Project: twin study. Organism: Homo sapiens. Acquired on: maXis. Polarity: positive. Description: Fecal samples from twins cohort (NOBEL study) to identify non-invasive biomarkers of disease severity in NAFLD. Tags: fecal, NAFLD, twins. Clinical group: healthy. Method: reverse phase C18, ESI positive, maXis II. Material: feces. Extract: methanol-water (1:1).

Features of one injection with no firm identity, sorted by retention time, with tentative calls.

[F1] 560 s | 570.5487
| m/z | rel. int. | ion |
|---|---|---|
| 81.0671 | 92 |  |
| 254.2838 | 132 | C17H36N+ |
| 266.2831 | 306 | C18H36N+ |
| 284.2981 | 367 |  |
| 285.3003 | 104 |  |
| 298.3132 | 126 |  |
| 534.5277 | 193 |  |
| 552.5349 | 999 | C35H70NO3+ (H2O lost) |
| 553.5414 | 312 |  |
| 570.5421 | 410 | C35H72NO4+ precursor |
-> Tentatively the lipid Cer 35:0;O3 (C35H71NO4, [M+H]+).

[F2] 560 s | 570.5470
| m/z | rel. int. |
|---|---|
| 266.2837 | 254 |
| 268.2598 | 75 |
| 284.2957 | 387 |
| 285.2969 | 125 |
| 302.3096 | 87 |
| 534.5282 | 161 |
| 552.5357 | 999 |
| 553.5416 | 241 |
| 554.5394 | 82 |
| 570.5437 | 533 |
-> Composition C35H72NO4+; not identified further. A better scan would help confirm this.

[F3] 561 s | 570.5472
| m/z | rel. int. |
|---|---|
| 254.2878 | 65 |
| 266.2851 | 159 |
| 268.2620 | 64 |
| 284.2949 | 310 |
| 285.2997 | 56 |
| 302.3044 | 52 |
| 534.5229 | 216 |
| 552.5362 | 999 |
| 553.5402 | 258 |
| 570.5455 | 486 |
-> Composition C35H72NO4+; not identified further.

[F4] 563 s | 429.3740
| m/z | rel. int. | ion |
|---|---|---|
| 135.0816 | 92 |  |
| 137.0919 | 94 |  |
| 149.0957 | 163 | C10H13O+ |
| 163.1137 | 149 |  |
| 165.0907 | 999 | C10H13O2+ |
| 177.0883 | 158 |  |
| 191.1019 | 129 |  |
| 205.1222 | 105 | C13H17O2+ |
| 373.3146 | 125 |  |
| 429.3723 | 521 | C29H49O2+ precursor |
-> Tentative composition C29H49O2+.

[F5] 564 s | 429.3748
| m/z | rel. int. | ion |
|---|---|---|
| 81.0680 | 167 |  |
| 123.1172 | 103 | C9H15+ |
| 135.0813 | 121 |  |
| 149.0950 | 103 | C10H13O+ |
| 163.1116 | 194 | C11H15O+ |
| 164.0831 | 139 | C10H12O2+• |
| 165.0910 | 999 | C10H13O2+ |
| 177.0922 | 106 |  |
| 205.1275 | 106 |  |
| 429.3728 | 508 | C29H49O2+ precursor |
-> Composition C29H49O2+; not identified further. A better scan would help confirm this.

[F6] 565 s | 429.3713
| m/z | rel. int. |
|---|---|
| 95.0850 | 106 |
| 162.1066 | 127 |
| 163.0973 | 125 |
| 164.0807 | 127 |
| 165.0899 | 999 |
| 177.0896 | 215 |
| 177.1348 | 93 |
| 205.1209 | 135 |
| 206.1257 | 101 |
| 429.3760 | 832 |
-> Fragments with one fitting formula: 163.0973 C8H11N4+, 95.0850 C7H11+.

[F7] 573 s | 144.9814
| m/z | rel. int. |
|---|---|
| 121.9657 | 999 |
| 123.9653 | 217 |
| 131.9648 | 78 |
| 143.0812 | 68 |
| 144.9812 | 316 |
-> Reads as inorganic or metal-containing ion.

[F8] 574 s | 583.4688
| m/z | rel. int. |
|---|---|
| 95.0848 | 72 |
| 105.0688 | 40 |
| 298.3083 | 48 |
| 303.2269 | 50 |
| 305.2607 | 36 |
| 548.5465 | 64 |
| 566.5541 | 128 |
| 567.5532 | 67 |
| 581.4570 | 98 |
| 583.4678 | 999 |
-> Tentative composition C36H64NaO4+. This ion alone may not settle the call.

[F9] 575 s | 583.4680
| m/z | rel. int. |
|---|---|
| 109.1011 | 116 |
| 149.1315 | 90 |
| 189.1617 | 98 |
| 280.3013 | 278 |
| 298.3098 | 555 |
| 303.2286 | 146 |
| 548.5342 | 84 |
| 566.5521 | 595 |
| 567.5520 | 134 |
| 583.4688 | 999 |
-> Fragments with one fitting formula: 149.1315 C11H17+, 109.1011 C8H13+.

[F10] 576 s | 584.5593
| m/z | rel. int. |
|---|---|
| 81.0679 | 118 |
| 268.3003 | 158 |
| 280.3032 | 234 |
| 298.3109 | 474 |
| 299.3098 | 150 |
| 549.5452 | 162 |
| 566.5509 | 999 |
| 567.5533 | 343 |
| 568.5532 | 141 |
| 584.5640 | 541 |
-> Not annotated.

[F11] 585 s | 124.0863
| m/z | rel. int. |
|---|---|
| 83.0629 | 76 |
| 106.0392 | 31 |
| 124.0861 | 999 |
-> Tentative composition C6H10N3+. A better scan would help confirm this.

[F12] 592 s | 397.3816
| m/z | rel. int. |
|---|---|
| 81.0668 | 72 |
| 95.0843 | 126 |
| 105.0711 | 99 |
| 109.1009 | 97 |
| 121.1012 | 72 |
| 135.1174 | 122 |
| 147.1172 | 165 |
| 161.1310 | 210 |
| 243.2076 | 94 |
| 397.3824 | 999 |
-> Fragments with one fitting formula: 121.1012 C9H13+, 109.1009 C8H13+.

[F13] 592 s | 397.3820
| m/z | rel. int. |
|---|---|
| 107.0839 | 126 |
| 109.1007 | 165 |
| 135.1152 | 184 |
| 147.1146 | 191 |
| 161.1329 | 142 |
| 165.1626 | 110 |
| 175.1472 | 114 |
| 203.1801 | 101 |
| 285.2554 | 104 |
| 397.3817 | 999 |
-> Tentative composition C29H49+.

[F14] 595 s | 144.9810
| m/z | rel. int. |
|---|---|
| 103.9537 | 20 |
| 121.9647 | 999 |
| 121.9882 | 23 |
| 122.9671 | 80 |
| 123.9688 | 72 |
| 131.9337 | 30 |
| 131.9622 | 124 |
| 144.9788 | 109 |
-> Reads as inorganic or metal-containing ion.

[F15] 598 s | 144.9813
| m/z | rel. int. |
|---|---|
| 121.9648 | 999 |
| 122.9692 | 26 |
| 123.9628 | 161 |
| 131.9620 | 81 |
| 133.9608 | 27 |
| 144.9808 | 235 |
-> Reads as inorganic or metal-containing ion.

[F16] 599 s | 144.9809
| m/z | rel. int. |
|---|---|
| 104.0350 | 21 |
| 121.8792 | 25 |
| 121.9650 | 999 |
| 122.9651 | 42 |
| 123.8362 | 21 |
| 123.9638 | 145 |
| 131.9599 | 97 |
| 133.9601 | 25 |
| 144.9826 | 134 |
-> Reads as inorganic or metal-containing ion.
